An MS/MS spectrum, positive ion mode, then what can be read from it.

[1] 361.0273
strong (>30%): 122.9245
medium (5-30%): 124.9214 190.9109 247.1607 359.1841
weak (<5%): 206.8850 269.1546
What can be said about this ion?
Reads as inorganic or metal-containing ion. Retention 0.2 min.
